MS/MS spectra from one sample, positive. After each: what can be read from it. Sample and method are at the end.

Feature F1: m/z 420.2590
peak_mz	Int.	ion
102.1283	100	C6H16N+
88.1129	55	C5H14N+
97.0658	33	C6H9O+
74.0976	23	C4H12N+
115.0761	22	C6H11O2+
113.0603	21	C6H9O2+
123.0813	20	C8H11O+
420.2580	17	precursor
130.1598	17	C8H20N+
85.1021	17	C6H13+
59.0502	16	C3H7O+
127.0564	16
93.0706	15	C7H9+
141.0731	12
60.0818	11	C3H10N+
169.0866	11	C9H13O3+
99.0445	11	C5H7O2+
159.1180	11	C12H15+
137.0964	11	C9H13O+
244.1151	10
83.0502	10	C5H7O+
171.1388	10	C10H19O2+
109.0655	10	C7H9O+
97.9404	8
76.8881	8
Best ion formula, uncertain: C20H38NO8+. Elutes at 28 s. CE 40.

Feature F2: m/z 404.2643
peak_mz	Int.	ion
88.1128	100
102.1282	73
97.0659	45	C6H9O+
74.0975	43
123.0814	42	C8H11O+
301.7909	37
99.0449	27	C5H7O2+
130.1597	24
115.0759	22	C6H11O2+
111.0817	19	C7H11O+
141.0723	16
113.0604	15	C6H9O2+
109.0652	15	C7H9O+
324.0583	14
299.6748	14
333.3278	13
368.7759	13
216.1319	13
125.0601	12	C7H9O2+
127.0753	12	C7H11O2+
169.0863	12	C9H13O3+
121.9398	12
316.0478	12
314.9248	12
74.9619	10
Ion formula C20H38NO7+; adduct and structure open. A better scan would help confirm this. The spectrum may be mixed. Elutes at 29 s. CE 40.

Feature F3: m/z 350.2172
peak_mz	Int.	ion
97.0657	100	C6H9O+
99.0449	68	C5H7O2+
115.0763	65	C6H11O2+
171.1204	55
105.0738	51
133.1050	51
123.0813	46	C8H11O+
59.0502	46	C3H7O+
55.0554	45	C4H7+
101.0604	44	C5H9O2+
88.1131	43	C5H14N+
102.1287	42	C6H16N+
111.0812	36	C7H11O+
301.7945	35
83.0505	34	C5H7O+
113.0606	33	C6H9O2+
93.0704	32	C7H9+
67.0552	31	C5H7+
151.0972	31	C6H15O4+ loss of C10H17NO3
100.1130	31	C6H14N+
95.0863	28	C7H11+
109.0654	27	C7H9O+
127.0570	27
153.2014	23
141.0935	23
Best ion formula, uncertain: C16H32NO7+. Elutes at 29 s. CE 40.

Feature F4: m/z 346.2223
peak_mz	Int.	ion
58.0661	100	C3H8N+
346.2236	87	precursor
113.0604	50	C6H9O2+
55.0188	38	C3H3O+
118.0868	32	C5H12NO2+
190.1084	9	C8H16NO4+ loss of C9H16O2
102.1286	9	C6H16N+
123.0812	6	C8H11O+
74.0972	6	C4H12N+
99.0448	5	C5H7O2+
59.0501	5	C3H7O+
125.0603	4	C7H9O2+
301.7833	4
97.0654	4
88.1129	4
109.0658	4
169.0859	3
69.9241	3
95.0861	3
81.0707	3
217.0306	3
57.0345	2
Best ion formula, uncertain: C17H32NO6+. Elutes at 29 s. CE 40.

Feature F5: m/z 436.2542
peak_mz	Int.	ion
130.1593	100	C8H20N+
113.0602	99	C6H9O2+
97.0655	50	C6H9O+
74.0975	37	C4H12N+
102.1287	34	C6H16N+
88.1131	32	C5H14N+
101.0607	30	C5H9O2+
127.0567	28
123.0810	20	C8H11O+
99.0449	20	C5H7O2+
95.0865	18	C7H11+
109.0660	16	C7H9O+
115.0760	15	C6H11O2+
301.7960	14
436.2558	14	precursor
57.0706	12	C4H9+
60.0817	12	C3H10N+
137.0969	11	C9H13O+
317.8175	11
55.0552	11	C4H7+
83.0500	10	C5H7O+
86.9615	10
Best ion formula, uncertain: C20H38NO9+. Another ion of the same compound would help confirm this. Elutes at 29 s. CE 40.

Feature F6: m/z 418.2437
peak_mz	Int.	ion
88.1129	100
102.1284	68
97.0660	43	C6H9O+
123.0813	38	C8H11O+
74.0976	32
100.1129	27
301.7946	25
109.0656	25	C7H9O+
95.0864	20	C7H11+
60.0818	18
111.0810	18	C7H11O+
99.0450	17	C5H7O2+
169.0876	16	C9H13O3+
271.9127	16
81.0711	15	C6H9+
123.1182	15	C9H15+
418.2411	14
174.8772	14
351.7629	13
76.8745	13
Ion formula C20H36NO8+; adduct and structure open. A better scan would help confirm this. Elutes at 30 s. CE 40.

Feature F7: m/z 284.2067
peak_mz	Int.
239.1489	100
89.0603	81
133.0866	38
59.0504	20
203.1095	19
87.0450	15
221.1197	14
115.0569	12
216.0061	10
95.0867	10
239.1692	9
Ion formula C12H30NO6+; adduct and structure open. A better scan would help confirm this. Elutes at 30 s. CE 40.

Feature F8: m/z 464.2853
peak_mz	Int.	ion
88.1129	100	C5H14N+
102.1283	85	C6H16N+
97.0655	79	C6H9O+
99.0450	47	C5H7O2+
123.0813	45	C8H11O+
74.0975	37	C4H12N+
101.0608	32	C5H9O2+
301.7991	25
113.0600	24	C6H9O2+
95.0863	22	C7H11+
111.0810	20	C7H11O+
83.0500	19	C5H7O+
121.1016	18	C9H13+
137.0978	17	C9H13O+
93.0707	17	C7H9+
236.1282	16
278.1692	16
127.0763	15	C7H11O2+
71.0502	15	C4H7O+
163.1133	15	C11H15O+
141.0919	14	C8H13O2+
55.0553	14	C4H7+
109.0658	14	C7H9O+
67.0555	13	C5H7+
450.6992	13
198.1889	13
60.0817	13	C3H10N+
Best ion formula, uncertain: C22H42NO9+. Another ion of the same compound would help confirm this. Elutes at 30 s. CE 40.

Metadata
Mass spectrometer: Thermo Q Exactive HF hybrid Orbitrap
Run type: blank
Study: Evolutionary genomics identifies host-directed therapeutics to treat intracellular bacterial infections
